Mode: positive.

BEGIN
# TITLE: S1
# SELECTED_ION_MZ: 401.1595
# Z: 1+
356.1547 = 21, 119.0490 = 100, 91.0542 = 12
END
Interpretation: Ion C22H25O7+, likely [M+H]+ of C22H24O7; structure open. Class: Benzene and substituted derivatives. Confidence 0.80. Eluted at 399 s.
Possible structures for C22H24O7 [M+H]+ (probability): Cc1ccc(C(=O)OCC2OC(O)C(C)(O)C2OC(=O)c2ccc(C)cc2)cc1 0.48 | COC(=O)CC(OC(=O)c1ccccc1C)C(O)COC(=O)c1ccccc1C 0.05 | other 0.47
Assigned peaks: 119.0490 C8H7O+ | 91.0542 C7H7+

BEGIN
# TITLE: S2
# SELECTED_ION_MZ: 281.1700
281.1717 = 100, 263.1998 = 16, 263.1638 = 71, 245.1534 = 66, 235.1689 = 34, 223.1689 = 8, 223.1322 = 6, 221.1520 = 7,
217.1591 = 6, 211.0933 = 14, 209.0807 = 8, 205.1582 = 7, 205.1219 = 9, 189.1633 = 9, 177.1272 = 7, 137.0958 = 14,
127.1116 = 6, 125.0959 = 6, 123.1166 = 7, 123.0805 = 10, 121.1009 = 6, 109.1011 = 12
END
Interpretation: Low-mass fragments fit 109.1011 C8H13+. Formula: undetermined. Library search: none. Eluted at 381 s.

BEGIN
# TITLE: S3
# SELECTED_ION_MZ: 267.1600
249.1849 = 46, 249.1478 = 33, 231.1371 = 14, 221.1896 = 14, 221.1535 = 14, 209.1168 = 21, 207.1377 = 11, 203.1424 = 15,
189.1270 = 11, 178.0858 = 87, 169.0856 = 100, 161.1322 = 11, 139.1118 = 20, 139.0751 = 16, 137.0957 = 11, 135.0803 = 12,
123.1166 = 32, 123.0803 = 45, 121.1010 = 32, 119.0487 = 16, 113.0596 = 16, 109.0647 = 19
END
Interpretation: Ion formula probably C15H23O4+. Confidence 0.61. Eluted at 392 s.
Assigned peaks: 249.1478 C15H21O3+ | 231.1371 C15H19O2+ | 221.1535 C14H21O2+ | 209.1168 C12H17O3+ | 207.1377 C13H19O2+ | 203.1424 C14H19O+ | 189.1270 C13H17O+ | 169.0856 C9H13O3+ | 161.1322 C12H17+ | 139.1118 C9H15O+ | 139.0751 C8H11O2+ | 137.0957 C9H13O+ | 135.0803 C9H11O+ | 123.1166 C9H15+ | 123.0803 C8H11O+ | 121.1010 C9H13+ | 119.0487 C8H7O+ | 113.0596 C6H9O2+ | 109.0647 C7H9O+

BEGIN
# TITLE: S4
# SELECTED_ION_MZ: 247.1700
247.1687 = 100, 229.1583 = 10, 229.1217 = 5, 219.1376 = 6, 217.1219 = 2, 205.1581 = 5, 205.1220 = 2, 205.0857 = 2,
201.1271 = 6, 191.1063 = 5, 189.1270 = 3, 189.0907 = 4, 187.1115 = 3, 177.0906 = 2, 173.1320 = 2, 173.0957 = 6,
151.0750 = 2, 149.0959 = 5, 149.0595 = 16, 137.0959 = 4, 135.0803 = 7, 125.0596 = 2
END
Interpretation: Ion C16H23O2+, likely [M+H]+ of C16H22O2; structure open. Confidence 0.76. Eluted at 390 s.
Assigned peaks: 247.1687 precursor | 229.1583 C16H21O+ | 219.1376 C14H19O2+ | 217.1219 C14H17O2+ | 205.1581 C14H21O+ | 205.1220 C13H17O2+ | 201.1271 C14H17O+ | 191.1063 C12H15O2+ | 189.1270 C13H17O+ | 189.0907 C12H13O2+ | 187.1115 C13H15O+ | 177.0906 C11H13O2+ | 173.1320 C13H17+ | 173.0957 C12H13O+ | 151.0750 C9H11O2+ | 149.0959 C10H13O+ | 149.0595 C9H9O2+ | 137.0959 C9H13O+ | 135.0803 C9H11O+ | 125.0596 C7H9O2+

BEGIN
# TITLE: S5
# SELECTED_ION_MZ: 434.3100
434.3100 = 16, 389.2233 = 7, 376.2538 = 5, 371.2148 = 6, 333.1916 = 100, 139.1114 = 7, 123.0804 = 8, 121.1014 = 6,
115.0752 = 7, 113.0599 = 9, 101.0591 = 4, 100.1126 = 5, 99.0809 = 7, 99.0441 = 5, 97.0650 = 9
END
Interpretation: Ion formula probably C22H44NO7+. Confidence 0.51. Eluted at 390 s.
Assigned peaks: 434.3100 precursor | 333.1916 C16H29O7+ | 139.1114 C9H15O+ | 123.0804 C8H11O+ | 121.1014 C9H13+ | 115.0752 C6H11O2+ | 113.0599 C6H9O2+ | 101.0591 C5H9O2+ | 100.1126 C6H14N+ | 99.0809 C6H11O+ | 99.0441 C5H7O2+ | 97.0650 C6H9O+

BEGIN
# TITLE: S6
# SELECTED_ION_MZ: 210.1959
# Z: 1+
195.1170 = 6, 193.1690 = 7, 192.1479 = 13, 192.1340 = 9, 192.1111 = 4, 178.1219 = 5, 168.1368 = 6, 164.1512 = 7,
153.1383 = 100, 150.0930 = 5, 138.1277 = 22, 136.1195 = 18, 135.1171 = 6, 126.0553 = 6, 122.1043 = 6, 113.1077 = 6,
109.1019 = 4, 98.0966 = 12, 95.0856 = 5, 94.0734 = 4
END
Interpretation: Ion formula probably C12H24N3+. Confidence 0.68. Eluted at 391 s.
Possible structures for C12H23N3 [M+H]+ (probability): CC12CN3CC(C)(CN(C1)C3(C)C)C2N 0.05 | CC(C)C12CN3CN(CC(C)(C3)C1N)C2 0.04 | CCCC12CN3CN(CC(C)(C3)C1N)C2 0.03 | other 0.88
Assigned peaks: 193.1690 C12H21N2+ | 153.1383 C9H17N2+ | 138.1277 C9H16N+ | 135.1171 C10H15+ | 113.1077 C6H13N2+ | 109.1019 C8H13+ | 98.0966 C6H12N+ | 95.0856 C7H11+

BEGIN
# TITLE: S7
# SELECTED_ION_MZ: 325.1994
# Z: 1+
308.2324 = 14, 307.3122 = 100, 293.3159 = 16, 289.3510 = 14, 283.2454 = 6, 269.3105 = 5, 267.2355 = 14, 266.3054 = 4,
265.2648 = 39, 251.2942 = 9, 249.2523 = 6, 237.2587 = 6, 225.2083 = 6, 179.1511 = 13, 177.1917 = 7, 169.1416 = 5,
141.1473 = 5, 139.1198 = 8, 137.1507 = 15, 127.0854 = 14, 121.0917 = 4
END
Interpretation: Ion formula C18H29O5+; adduct and structure open. A better scan would help confirm this. Much of the strong signal is not assigned to this ion. Eluted at 381 s.

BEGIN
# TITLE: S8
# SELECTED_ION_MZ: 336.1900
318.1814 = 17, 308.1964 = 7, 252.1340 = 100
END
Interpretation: Mass differences fit H2O to 318.1814. Formula candidates: C17H26N3O4+ (95% of fragment height). Top candidate: [M+H]+ of C17H25N3O4. Under C17H26N3O4+: assigned ions: 318.1814 C17H24N3O3+, 308.1964 C16H26N3O3+, 252.1340 C12H18N3O3+. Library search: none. Eluted at 377 s.

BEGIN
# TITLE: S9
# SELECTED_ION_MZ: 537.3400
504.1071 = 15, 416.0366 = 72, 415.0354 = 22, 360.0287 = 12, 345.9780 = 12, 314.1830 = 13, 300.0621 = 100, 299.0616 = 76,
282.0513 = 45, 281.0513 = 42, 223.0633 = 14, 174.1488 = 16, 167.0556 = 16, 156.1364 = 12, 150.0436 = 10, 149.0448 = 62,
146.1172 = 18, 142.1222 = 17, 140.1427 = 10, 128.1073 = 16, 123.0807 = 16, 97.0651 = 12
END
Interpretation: Low-mass fragments fit 140.1427 C9H18N+, 128.1073 C7H14NO+, 97.0651 C6H9O+. Formula: undetermined. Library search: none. Eluted at 385 s.

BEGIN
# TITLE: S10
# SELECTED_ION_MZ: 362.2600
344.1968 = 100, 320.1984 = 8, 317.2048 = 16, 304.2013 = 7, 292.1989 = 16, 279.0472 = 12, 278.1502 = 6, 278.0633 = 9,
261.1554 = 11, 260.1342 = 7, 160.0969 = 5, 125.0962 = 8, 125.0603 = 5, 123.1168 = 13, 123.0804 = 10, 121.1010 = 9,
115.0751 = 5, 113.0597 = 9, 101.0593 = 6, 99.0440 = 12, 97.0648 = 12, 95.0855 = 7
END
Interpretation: Low-mass fragments fit 125.0603 C7H9O2+, 123.1168 C9H15+, 121.1010 C9H13+, 95.0855 C7H11+. Formula: undetermined. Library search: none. Eluted at 400 s.

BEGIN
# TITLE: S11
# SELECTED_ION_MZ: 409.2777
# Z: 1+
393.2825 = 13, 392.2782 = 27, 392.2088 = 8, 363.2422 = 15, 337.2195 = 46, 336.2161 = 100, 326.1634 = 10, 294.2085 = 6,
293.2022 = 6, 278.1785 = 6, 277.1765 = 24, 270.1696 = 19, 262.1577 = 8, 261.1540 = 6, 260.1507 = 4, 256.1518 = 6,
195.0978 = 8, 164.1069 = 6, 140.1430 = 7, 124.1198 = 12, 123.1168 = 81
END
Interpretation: Low-mass fragments fit 140.1430 C9H18N+, 123.1168 C9H15+. Formula: undetermined. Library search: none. Eluted at 386 s.

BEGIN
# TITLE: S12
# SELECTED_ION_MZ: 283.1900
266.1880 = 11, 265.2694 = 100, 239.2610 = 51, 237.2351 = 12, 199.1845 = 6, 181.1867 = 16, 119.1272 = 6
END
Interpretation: Ion formula probably C16H27O4+. A better scan would help confirm this. Much of the strong signal is not assigned to this ion. Eluted at 375 s.

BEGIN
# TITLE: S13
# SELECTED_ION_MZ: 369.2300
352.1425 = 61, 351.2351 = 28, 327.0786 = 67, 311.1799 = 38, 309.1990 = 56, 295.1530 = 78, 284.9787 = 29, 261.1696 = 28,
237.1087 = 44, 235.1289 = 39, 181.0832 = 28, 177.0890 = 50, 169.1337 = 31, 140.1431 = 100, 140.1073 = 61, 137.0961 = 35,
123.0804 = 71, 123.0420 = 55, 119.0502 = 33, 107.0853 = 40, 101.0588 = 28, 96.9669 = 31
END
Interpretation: Low-mass fragments fit 140.1431 C9H18N+, 140.1073 C8H14NO+, 107.0853 C8H11+. Formula: undetermined. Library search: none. Eluted at 377 s.

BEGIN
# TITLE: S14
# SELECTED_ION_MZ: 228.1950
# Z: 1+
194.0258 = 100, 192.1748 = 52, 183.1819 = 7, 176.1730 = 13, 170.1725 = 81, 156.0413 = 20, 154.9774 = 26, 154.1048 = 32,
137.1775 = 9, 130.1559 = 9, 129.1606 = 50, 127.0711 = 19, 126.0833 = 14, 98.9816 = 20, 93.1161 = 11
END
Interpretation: Ion formula probably C13H26NO2+. Much of the strong signal is not assigned to this ion. Eluted at 384 s.

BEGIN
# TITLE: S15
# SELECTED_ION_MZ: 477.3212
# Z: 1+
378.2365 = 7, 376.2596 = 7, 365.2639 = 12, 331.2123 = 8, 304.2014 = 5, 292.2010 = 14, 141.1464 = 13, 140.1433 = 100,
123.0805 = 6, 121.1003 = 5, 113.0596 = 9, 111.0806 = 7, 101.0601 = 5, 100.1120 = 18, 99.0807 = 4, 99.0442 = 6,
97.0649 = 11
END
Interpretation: Low-mass fragments fit 140.1433 C9H18N+, 100.1120 C6H14N+. Formula: undetermined. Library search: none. Eluted at 396 s.

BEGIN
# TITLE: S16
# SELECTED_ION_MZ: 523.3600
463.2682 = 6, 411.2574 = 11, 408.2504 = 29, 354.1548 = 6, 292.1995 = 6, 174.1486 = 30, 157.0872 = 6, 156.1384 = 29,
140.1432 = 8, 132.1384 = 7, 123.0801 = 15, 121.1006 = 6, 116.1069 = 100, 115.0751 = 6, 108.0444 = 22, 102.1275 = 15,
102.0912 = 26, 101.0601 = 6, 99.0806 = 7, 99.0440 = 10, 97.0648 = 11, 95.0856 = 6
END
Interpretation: Low-mass fragments fit 140.1432 C9H18N+, 132.1384 C7H18NO+, 121.1006 C9H13+, 102.1275 C6H16N+, 101.0601 C5H9O2+, 95.0856 C7H11+. Formula: undetermined. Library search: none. Eluted at 395 s.

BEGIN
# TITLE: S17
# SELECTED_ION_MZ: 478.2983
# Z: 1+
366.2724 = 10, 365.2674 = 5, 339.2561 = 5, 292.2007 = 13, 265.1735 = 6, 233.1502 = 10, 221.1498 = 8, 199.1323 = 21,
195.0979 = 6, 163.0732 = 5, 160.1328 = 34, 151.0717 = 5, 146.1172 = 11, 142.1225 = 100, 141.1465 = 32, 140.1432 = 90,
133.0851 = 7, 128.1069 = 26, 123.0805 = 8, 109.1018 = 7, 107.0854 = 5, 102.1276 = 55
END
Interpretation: Low-mass fragments fit 140.1432 C9H18N+, 109.1018 C8H13+, 107.0854 C8H11+, 102.1276 C6H16N+. Formula: undetermined. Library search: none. Eluted at 371 s.

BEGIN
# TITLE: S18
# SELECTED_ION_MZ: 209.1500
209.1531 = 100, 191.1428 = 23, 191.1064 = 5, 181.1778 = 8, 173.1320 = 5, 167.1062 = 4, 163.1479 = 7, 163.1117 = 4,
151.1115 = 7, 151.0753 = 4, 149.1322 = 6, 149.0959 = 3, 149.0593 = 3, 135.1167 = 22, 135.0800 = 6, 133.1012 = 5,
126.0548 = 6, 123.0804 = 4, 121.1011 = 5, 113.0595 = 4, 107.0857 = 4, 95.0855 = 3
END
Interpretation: Formula: undetermined. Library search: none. Eluted at 394 s.

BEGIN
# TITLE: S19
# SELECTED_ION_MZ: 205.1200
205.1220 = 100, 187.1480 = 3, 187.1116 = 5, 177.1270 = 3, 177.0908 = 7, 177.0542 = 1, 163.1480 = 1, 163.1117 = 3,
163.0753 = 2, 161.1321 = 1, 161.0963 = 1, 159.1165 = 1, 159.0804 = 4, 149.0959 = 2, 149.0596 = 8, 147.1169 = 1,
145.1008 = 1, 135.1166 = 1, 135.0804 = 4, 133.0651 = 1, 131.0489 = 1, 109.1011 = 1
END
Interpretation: Ion C13H17O2+, likely [M+H]+ of C13H16O2; structure open. Confidence 0.76. Eluted at 374 s.
Assigned peaks: 205.1220 precursor | 187.1116 C13H15O+ | 177.1270 C12H17O+ | 177.0908 C11H13O2+ | 163.1117 C11H15O+ | 163.0753 C10H11O2+ | 161.1321 C12H17+ | 161.0963 C11H13O+ | 159.1165 C12H15+ | 159.0804 C11H11O+ | 149.0959 C10H13O+ | 149.0596 C9H9O2+ | 147.1169 C11H15+ | 145.1008 C11H13+ | 135.1166 C10H15+ | 135.0804 C9H11O+ | 133.0651 C9H9O+ | 131.0489 C9H7O+ | 109.1011 C8H13+

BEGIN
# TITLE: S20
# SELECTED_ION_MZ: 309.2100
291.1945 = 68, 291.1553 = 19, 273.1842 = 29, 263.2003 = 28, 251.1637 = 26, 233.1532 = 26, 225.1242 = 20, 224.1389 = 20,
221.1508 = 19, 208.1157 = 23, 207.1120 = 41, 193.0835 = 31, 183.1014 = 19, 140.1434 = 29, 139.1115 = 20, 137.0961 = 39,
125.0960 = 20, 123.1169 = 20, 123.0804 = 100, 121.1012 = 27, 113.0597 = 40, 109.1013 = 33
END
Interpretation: Low-mass fragments fit 140.1434 C9H18N+, 123.1169 C9H15+, 121.1012 C9H13+, 109.1013 C8H13+. Formula: undetermined. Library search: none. Eluted at 391 s.

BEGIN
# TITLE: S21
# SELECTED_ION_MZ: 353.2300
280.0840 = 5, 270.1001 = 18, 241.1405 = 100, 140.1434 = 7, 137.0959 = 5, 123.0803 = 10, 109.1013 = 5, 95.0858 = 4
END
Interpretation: Low-mass fragments fit 140.1434 C9H18N+, 109.1013 C8H13+. Formula: undetermined. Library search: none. Eluted at 377 s.

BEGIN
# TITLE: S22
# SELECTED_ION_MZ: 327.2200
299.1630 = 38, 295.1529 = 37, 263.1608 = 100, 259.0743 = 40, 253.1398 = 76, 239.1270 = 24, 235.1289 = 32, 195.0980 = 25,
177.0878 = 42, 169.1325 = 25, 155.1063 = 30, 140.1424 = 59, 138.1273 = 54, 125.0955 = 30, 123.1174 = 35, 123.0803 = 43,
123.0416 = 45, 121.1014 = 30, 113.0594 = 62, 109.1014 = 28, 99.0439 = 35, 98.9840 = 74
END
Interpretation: Low-mass fragments fit 140.1424 C9H18N+, 138.1273 C9H16N+, 123.1174 C9H15+, 121.1014 C9H13+, 109.1014 C8H13+. Formula: undetermined. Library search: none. Eluted at 372 s.

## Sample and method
Species: Homo sapiens
Acquired on: LTQ Orbitrap Velos
Sample metadata: material: primary human airway epithelial cells; treatment: icMERS-CoV infection; method: lipidomics LC-MS/MS positive mode, HSS T3 column, LTQ Orbitrap Velos; time: 24 h
Study: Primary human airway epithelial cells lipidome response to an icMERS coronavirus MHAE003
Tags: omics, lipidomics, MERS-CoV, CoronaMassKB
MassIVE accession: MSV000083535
